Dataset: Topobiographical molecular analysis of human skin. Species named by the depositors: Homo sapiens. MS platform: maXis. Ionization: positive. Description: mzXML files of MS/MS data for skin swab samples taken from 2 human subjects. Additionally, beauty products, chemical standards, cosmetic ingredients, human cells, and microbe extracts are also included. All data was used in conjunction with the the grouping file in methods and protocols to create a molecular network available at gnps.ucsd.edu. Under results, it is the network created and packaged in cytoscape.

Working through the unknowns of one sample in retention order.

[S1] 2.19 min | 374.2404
strong (>30%): 133.0846 [C6H13O3+] 145.0851 [C7H13O3+] 198.0821 357.2125 [C15H33O9+ (loss of NH3)]
medium (5-30%): 101.0566 119.0713 [C5H11O3+] 134.0906 151.0961 [C6H15O4+] 163.0972 [C7H15O4+] 177.1136 189.1111 [C9H17O4+ (loss of C6H19NO5)] 195.1250 199.0881 207.1221 208.1234 215.1233 233.1384 251.1511 269.1631 295.1752 [C13H27O7+ (loss of C2H9NO2)] 313.1884 358.2165
ID: Best ion formula, uncertain: C15H36NO9+. The call may need more than this one scan.

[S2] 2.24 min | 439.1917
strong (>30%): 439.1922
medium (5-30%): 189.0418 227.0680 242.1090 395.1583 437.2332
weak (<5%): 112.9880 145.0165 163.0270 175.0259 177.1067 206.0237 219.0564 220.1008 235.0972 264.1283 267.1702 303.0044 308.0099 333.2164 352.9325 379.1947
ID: Best ion formula, uncertain: C17H36KO10+. This ion alone may not settle the call.

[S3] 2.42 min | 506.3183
strong (>30%): 133.0847 [C6H13O3+] 145.0847 [C7H13O3+] 177.1118 189.1107 [C9H17O4+] 489.2907 [C21H45O12+ (loss of NH3)] 490.2928
medium (5-30%): 178.1163 207.1198 [C9H19O5+] 215.1295 221.1394 233.1408 239.1489 [C10H23O6+] 251.1503 277.1620 [C13H25O6+] 283.1769 286.1326 288.1146 295.1739 321.1933 383.2222 401.2360 [C17H37O10+ (loss of C4H11NO2)] 506.3170 [precursor]
ID: Best ion formula, uncertain: C21H48NO12+. This ion alone may not settle the call.

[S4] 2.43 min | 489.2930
strong (>30%): 133.0847 [C6H13O3+] 145.0853 [C7H13O3+] 177.1116
medium (5-30%): 101.0581 [C5H9O2+] 134.0884 151.0939 [C6H15O4+] 163.0987 178.1151 189.1104 [C9H17O4+] 209.1311 [C16H17+] 215.1285 [C11H19O4+] 221.1405 233.1379 [C11H21O5+] 239.1484 [C10H23O6+] 242.1092 251.1503 [C11H23O6+] 264.1221 283.1741 [C12H27O7+] 295.1767 [C13H27O7+ (loss of C8H18O5)] 469.2184 489.2964
weak (<5%): 417.6724
ID: Likely formula C21H44O12 ([M+H]+, ion C21H45O12+).

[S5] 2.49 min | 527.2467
strong (>30%): 527.2482 [precursor]
medium (5-30%): 264.1201 286.1381 483.2125 [C19H40KO11+ (loss of C2H4O)] 525.2874
weak (<5%): 100.9895 163.0269 177.1120 189.0473 204.0872 219.0576 [C14H12K+] 243.9922 263.0823 265.1294 [C11H21O7+] 266.1147 280.1378 308.1535 312.8804 333.1232 349.9574 394.9849 432.8044
ID: Likely formula C21H44O12 ([M+K]+, ion C21H44KO12+). This ion alone may not settle the call.

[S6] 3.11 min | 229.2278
strong (>30%): 184.1698 [C11H22NO+ (loss of C2H7N)]
medium (5-30%): 91.0500 109.0994 [C8H13+ (loss of C5H16N2O)] 112.9901 127.1071 128.1218 142.0152 156.1385 [C9H18NO+ (loss of C4H11N)] 160.0242 160.9917 185.1709 185.9971 227.0770 229.2271 [precursor]
weak (<5%): 186.2250
ID: Best ion formula, uncertain: C13H29N2O+. The call may need more than this one scan.
Structure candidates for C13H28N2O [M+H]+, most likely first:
N-[3-(dimethylamino)propyl]octanamide, CCCCCCCC(=O)NCCCN(C)C 0.34
none of these 0.66

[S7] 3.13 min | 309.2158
strong (>30%): 126.0511 [C4H9NNaO2+ (loss of C11H21NO)] 206.1503 [C11H21NNaO+ (loss of C4H9NO2)] 251.2109 309.2158 [precursor]
medium (5-30%): 127.1104 [C8H15O+ (loss of C7H15N2NaO2)] 178.1245 184.1687 [C11H22NO+ (loss of C4H8NNaO2)] 185.1698 186.1773 196.0927 [C8H15NNaO3+ (loss of C7H15N)] 207.1594 208.1644 [C11H23NNaO+ (loss of C4H7NO2)] 214.1056 235.1825 252.2109 253.1695 265.2281 270.1691
weak (<5%): 207.8546 208.8393 250.7168 251.2524
ID: [M+Na]+ of C15H30N2O3; best candidate, uncertain: carboxymethyl-dimethyl-[3-(octanoylamino)propyl]azanium, CCCCCCCC(=O)NCCC[N+](C)(C)CC(=O)[O-].
Structure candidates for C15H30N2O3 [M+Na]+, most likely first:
carboxymethyl-dimethyl-[3-(octanoylamino)propyl]azanium, CCCCCCCC(=O)NCCC[N+](C)(C)CC(=O)[O-] 0.68
none of these 0.32

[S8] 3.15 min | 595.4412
strong (>30%): 309.2168
medium (5-30%): 184.1706 [C11H22NO+] 206.1545 [C13H20NO+] 243.2400 [C14H31N2O+] 251.2090 252.2150 306.2047 310.2161 311.2317 325.1725 449.3237 450.3260 [C23H45N3NaO4+ (loss of C7H15NO2)] 595.4379 [precursor]
weak (<5%): 182.0905 207.0040 281.1908 286.1882 299.2093 304.1790 343.1880 449.8273 450.3640
ID: [2M+Na]+ of C15H30N2O3; best candidate, uncertain: carboxymethyl-dimethyl-[3-(octanoylamino)propyl]azanium, CCCCCCCC(=O)NCCC[N+](C)(C)CC(=O)[O-]. This ion alone may not settle the call.
